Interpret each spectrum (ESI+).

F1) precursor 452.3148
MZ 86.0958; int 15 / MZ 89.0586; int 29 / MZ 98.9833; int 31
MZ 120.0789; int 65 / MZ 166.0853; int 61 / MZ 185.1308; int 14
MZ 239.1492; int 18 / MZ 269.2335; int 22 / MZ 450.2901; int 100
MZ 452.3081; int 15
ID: Likely formula C29H41NO3 ([M+H]+, ion C29H42NO3+). Eluted at 7.3 min.

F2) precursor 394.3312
MZ 81.0687; int 4; assignment C6H9+ / MZ 86.0954; int 43; assignment C5H12N+ / MZ 87.1000; int 4
MZ 95.0842; int 3 / MZ 132.1012; int 100; assignment C6H14NO2+ / MZ 133.1029; int 7
MZ 245.2265; int 4; assignment C18H29+ / MZ 263.2335; int 5 / MZ 348.3273; int 9
MZ 394.3309; int 23; assignment C24H44NO3+ precursor
ID: A weak lead: FA 18:2 amide of leucine, C24H43NO3, [M+H]+. Confidence 0.65. Eluted at 7.3 min.

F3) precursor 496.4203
MZ 85.1022; int 9 / MZ 89.0584; int 24 / MZ 99.1161; int 6; assignment C7H15+
MZ 133.0851; int 17 / MZ 177.1093; int 18 / MZ 283.1741; int 15; assignment C12H27O7+
MZ 285.2763; int 5 / MZ 479.3939; int 100; assignment C26H55O7+ (NH3 lost) / MZ 480.3963; int 35
MZ 496.4204; int 31; assignment C26H58NO7+ precursor
ID: Tentatively 3,6,9,12,15,18-Hexaoxadotriacontan-1-ol, CCCCCCCCCCCCCCOCCOCCOCCOCCOCCOCCO or a related isomer (C26H54O7, [M+NH4]+). Class: Organooxygen compounds. Confidence 0.66. Eluted at 7.3 min.
Possible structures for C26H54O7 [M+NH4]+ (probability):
3,6,9,12,15,18-Hexaoxadotriacontan-1-ol, CCCCCCCCCCCCCCOCCOCCOCCOCCOCCOCCO 0.66
not listed 0.34

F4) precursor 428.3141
MZ 120.0796; int 88; assignment C8H10N+ / MZ 121.0813; int 8 / MZ 149.0571; int 7
MZ 163.1477; int 6; assignment C12H19+ / MZ 166.0845; int 100; assignment C9H12NO2+ / MZ 167.0896; int 6
MZ 263.2325; int 6 / MZ 369.2921; int 5 / MZ 382.3144; int 7
MZ 428.3099; int 56; assignment C27H42NO3+ precursor
ID: Likely the lipid FA 18:2 amide of phenylalanine (C27H41NO3, [M+H]+). This scan alone may not settle the call. Confidence 0.70. Eluted at 7.3 min.

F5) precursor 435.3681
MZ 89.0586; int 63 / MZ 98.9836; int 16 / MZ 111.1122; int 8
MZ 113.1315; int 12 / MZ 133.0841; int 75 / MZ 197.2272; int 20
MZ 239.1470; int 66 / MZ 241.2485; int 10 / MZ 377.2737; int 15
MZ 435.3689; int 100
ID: By mass alone: 113.1315 C8H17+, 89.0586 C4H9O2+. Often a marker: 89.0586 (polyethylene glycol unit); isomers are possible. No confident formula. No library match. Eluted at 7.4 min.

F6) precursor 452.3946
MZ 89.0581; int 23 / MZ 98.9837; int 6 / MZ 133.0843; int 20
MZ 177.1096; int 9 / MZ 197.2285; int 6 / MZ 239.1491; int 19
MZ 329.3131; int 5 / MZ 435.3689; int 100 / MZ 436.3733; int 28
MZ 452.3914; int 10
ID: Composition C24H54NO6+; not identified further. This scan alone may not settle the call. Eluted at 7.4 min.

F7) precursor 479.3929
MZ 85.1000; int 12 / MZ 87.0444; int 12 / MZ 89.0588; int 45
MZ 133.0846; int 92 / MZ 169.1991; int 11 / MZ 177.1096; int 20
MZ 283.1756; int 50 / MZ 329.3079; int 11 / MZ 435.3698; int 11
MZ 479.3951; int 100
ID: By mass alone: 89.0588 C4H9O2+, 87.0444 C4H7O2+, 85.1000 C6H13+. Often a marker: 89.0588 (polyethylene glycol unit); isomers are possible. No confident formula. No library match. Eluted at 7.4 min.

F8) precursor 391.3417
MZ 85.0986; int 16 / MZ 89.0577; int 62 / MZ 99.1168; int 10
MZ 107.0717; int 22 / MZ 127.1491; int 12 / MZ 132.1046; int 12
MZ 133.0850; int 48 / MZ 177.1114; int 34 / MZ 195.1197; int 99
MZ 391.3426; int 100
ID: By mass alone: 99.1168 C7H15+. No confident formula. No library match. Eluted at 7.4 min.

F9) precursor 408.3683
MZ 89.0597; int 39 / MZ 107.0699; int 7; assignment C4H11O3+ / MZ 113.1325; int 11; assignment C8H17+
MZ 133.0863; int 12 / MZ 151.0949; int 11; assignment C6H15O4+ / MZ 195.1207; int 40; assignment C8H19O5+
MZ 241.2572; int 9 / MZ 391.3405; int 100; assignment C22H47O5+ (NH3 lost) / MZ 392.3487; int 24
MZ 393.3468; int 11
ID: Tentatively 2-[2-[2-(2-tetradecoxyethoxy)ethoxy]ethoxy]ethanol, CCCCCCCCCCCCCCOCCOCCOCCOCCO or a related isomer (C22H46O5, [M+NH4]+). Class: Organooxygen compounds. Confidence 0.59. Eluted at 7.4 min.
Possible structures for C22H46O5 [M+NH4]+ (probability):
2-[2-[2-(2-tetradecoxyethoxy)ethoxy]ethoxy]ethanol, CCCCCCCCCCCCCCOCCOCCOCCOCCO 0.59
not listed 0.41

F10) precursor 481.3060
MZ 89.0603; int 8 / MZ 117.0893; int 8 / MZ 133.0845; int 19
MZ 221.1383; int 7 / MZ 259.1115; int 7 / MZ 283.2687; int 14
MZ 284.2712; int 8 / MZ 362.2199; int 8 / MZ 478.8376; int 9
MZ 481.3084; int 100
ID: No confident formula. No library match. Eluted at 7.4 min.

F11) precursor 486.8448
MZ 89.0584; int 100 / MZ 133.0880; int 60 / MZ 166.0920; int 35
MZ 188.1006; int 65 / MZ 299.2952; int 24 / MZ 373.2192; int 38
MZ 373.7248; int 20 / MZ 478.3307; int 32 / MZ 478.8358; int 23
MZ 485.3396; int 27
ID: By mass alone: 89.0584 C4H9O2+. Often a marker: 89.0584 (polyethylene glycol unit); isomers are possible. No confident formula. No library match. Eluted at 7.4 min.

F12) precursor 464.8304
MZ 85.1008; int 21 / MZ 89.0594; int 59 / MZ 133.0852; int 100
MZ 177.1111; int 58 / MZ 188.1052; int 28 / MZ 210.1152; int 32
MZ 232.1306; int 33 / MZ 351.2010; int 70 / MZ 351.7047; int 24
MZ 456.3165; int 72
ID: By mass alone: 89.0594 C4H9O2+, 85.1008 C6H13+. Often a marker: 89.0594 (polyethylene glycol unit); isomers are possible. No confident formula. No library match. Eluted at 7.4 min.

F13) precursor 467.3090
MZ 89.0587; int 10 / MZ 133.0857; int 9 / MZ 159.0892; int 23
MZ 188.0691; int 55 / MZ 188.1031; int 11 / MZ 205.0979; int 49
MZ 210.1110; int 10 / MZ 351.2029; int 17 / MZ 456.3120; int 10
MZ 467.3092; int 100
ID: By mass alone: 133.0857 C6H13O3+, 89.0587 C4H9O2+. Often a marker: 133.0857 (polyethylene glycol unit), 89.0587 (polyethylene glycol unit); isomers are possible. No confident formula. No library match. Eluted at 7.5 min.

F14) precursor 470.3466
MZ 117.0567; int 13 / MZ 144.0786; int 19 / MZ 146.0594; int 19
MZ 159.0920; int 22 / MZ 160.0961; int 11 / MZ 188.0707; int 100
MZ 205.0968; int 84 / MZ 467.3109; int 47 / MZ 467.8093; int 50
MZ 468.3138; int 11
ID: A weak lead: FA 18:1 amide of tryptophan, C29H44N2O3, [M+H]+. The selected precursor is its M+1 isotope peak. Confidence 0.51. Eluted at 7.5 min.

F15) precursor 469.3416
MZ 143.0759; int 9 / MZ 159.0911; int 48; assignment C10H11N2+ / MZ 188.0704; int 100; assignment C11H10NO2+
MZ 189.0726; int 22 / MZ 205.0953; int 74; assignment C11H13N2O2+ / MZ 206.0991; int 13
MZ 423.3399; int 14 / MZ 467.3144; int 73 / MZ 467.8105; int 53
MZ 469.3416; int 52; assignment C29H45N2O3+ precursor
ID: A weak lead: FA 18:1 amide of tryptophan, C29H44N2O3, [M+H]+. Confidence 0.56. Eluted at 7.5 min.

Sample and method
Organism or sample type: Homo sapiens
Mass spectrometer: maXis impact HD
Study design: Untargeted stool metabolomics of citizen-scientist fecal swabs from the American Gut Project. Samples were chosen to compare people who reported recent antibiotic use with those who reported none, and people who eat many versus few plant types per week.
Material: stool (fecal swab)
Extract: 90% ethanol-water
Method: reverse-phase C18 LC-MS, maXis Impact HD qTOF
Data set: American Gut Phase 1 - Metabolomics
Accession: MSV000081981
